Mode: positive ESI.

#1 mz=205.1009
91.049 10 C2H7N2O2+ loss of C9H6
92.056 6
95.045 5
103.056 8 C8H7+ loss of C3H6N2O2
110.062 6
115.054 42 C9H7+ loss of C2H6N2O2
116.061 13
117.059 34
118.066 72 C8H8N+ loss of C3H5NO2
119.066 20
125.008 5
130.066 16 C9H8N+ loss of C2H5NO2
132.081 18 C9H10N+ loss of C2H3NO2
134.075 4
142.063 28
143.071 100
144.082 36 C10H10N+ loss of CH3NO2
145.063 5
146.058 62 C9H8NO+ loss of C2H5NO
147.058 9
155.061 5 C10H7N2+ loss of CH6O2
157.139 5
159.089 25
160.088 6
170.061 28 C11H8NO+ loss of H2O + NH3
171.062 5
188.066 31
189.074 4
Ion C11H13N2O2+, likely [M+H]+ of C11H12N2O2; structure open. Class: Indoles and derivatives. (p = 0.83). Retention time: 1.7 min.
Chance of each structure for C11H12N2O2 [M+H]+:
  Tryptophan, NC(Cc1c[nH]c2ccccc12)C(=O)O (15%)
  not listed (85%)

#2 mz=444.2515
87.056 9 C3H7N2O+
102.069 8
120.077 7 C3H10N3O2+
143.094 6
147.074 39
173.129 28 C8H17N2O2+
181.058 6
185.151 7
201.121 11
203.095 7
212.105 11
215.132 9
227.006 7
227.102 28 C10H15N2O4+
228.096 7
230.120 20 C14H16NO2+
231.103 19 C14H15O3+
244.131 100
245.128 11
248.103 9
255.140 7
262.121 6
263.103 13
286.179 8
320.731 8
356.433 13
362.839 6
426.193 6
Ion C19H34N5O7+, likely [M+H]+ of C19H33N5O7; structure open. A better scan would help confirm this. (p = 0.77). Retention time: 2.0 min.
Chance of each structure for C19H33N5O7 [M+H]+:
  CC(C)C(NC(=O)C1CCCN1C(=O)C(NC(=O)C(N)CCC(N)=O)C(C)O)C(=O)O (in silico) (10%)
  not listed (90%)

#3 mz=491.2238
88.034 5
120.080 21 C8H10N+
147.075 7 C5H11N2O3+
150.039 5
154.049 18 C7H8NO3+
157.090 5
165.043 6
171.083 9 C9H15OS+
181.093 15 C4H13N4O4+
182.045 41 C8H8NO4+
183.045 8
183.152 10
199.076 7
213.126 7 C15H17O+
217.134 24 C13H17N2O+
221.062 5
229.157 100
244.131 39
245.132 17
246.049 7 C11H8N3O4+
261.122 9
263.071 24
341.177 35
342.191 8
392.179 7 C19H26N3O6+ loss of CH9NO2S
409.193 5
410.187 5 C17H32NO8S+ loss of C3H3N3
427.207 5
Ion C20H35N4O8S+, likely [M+H]+ of C20H34N4O8S; structure open. A better scan would help confirm this. (p = 0.81). Retention time: 2.0 min.

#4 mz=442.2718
70.065 11 C4H8N+
84.043 4
86.097 11 C5H12N+
116.072 9 C5H10NO2+
130.054 6
133.059 8
147.075 16
169.133 19 C9H17N2O+
173.128 23 C8H17N2O2+
185.166 10 C10H21N2O+
197.129 7 C10H17N2O2+
198.121 4
201.119 3
211.142 6
212.100 5
213.086 31 C9H13N2O4+
214.114 7
227.099 17 C5H15N4O6+
229.148 4
230.113 58 C9H16N3O4+
231.117 8
233.066 7 C10H9N4O3+
244.129 100 C10H18N3O4+ loss of C10H18N2O2
245.130 4
264.137 4
326.175 5
329.187 4 C19H25N2O3+ loss of CH11N3O3
334.960 4
Ion C20H36N5O6+, likely [M+H]+ of C20H35N5O6; structure open. (p = 0.80). Retention time: 1.9 min.
Chance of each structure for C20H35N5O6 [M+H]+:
  CCC(C)C(N)C(=O)NC(C(=O)N1CCCC1C(=O)NC(CC(N)=O)C(=O)O)C(C)C (in silico) (6%)
  CC(C)CC(N)C(=O)NC(C(=O)N1CCCC1C(=O)NC(CC(N)=O)C(=O)O)C(C)C (in silico) (4%)
  not listed (90%)

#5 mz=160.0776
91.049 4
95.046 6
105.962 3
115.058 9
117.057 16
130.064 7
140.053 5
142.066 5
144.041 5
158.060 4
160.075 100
Ion formula probably C10H10NO+. A better scan would help confirm this. Retention time: 2.1 min.

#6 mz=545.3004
74.063 5
84.043 9 C4H6NO+
119.080 31
142.180 5
153.099 11
155.077 6
167.108 5 C10H15O2+
168.120 5
178.039 5
181.102 9
183.110 6 C4H15N4O4+
195.073 22 C4H11N4O5+
199.103 15 C4H15N4O5+
202.113 18
213.085 15
214.121 8
215.139 100 C10H19N2O3+
216.135 12 C9H18N3O3+
230.112 94
231.110 10
252.093 5 C6H14N5O6+
272.149 5
296.126 8
297.129 5
313.152 7
316.186 19
331.164 21 C13H23N4O6+
332.152 6
Ion formula probably C23H41N6O9+. A better scan would help confirm this. (p = 0.54). Retention time: 1.9 min.

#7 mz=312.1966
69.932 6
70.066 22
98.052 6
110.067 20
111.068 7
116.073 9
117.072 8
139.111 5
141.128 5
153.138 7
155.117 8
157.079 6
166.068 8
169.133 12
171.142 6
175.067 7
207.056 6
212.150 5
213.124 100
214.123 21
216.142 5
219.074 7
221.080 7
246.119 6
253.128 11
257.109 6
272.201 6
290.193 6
Ion formula probably C20H26NO2+. A better scan would help confirm this. Much of the strong signal is not assigned to this ion. Retention time: 1.8 min.

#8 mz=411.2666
70.066 8 C4H8N+
72.081 3
116.070 8 C5H10NO2+
171.148 11 C9H19N2O+
199.144 5 C10H19N2O2+
213.122 100 C10H17N2O3+ loss of C10H18N2O2
214.126 14
Likely CC(C)C(N)C(=O)NC(C(=O)N1CCCC1C(=O)N1CCCC1C(=O)O)C(C)C or a close isomer (C20H34N4O5, [M+H]+). Class: Polypeptides. (p = 0.77). Retention time: 2.0 min.
Chance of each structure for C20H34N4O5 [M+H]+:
  CC(C)C(N)C(=O)NC(C(=O)N1CCCC1C(=O)N1CCCC1C(=O)O)C(C)C (77%)
  not listed (23%)

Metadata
Sample origin: Pseudomonas aeruginosa
Instrument: microTOF LC
Study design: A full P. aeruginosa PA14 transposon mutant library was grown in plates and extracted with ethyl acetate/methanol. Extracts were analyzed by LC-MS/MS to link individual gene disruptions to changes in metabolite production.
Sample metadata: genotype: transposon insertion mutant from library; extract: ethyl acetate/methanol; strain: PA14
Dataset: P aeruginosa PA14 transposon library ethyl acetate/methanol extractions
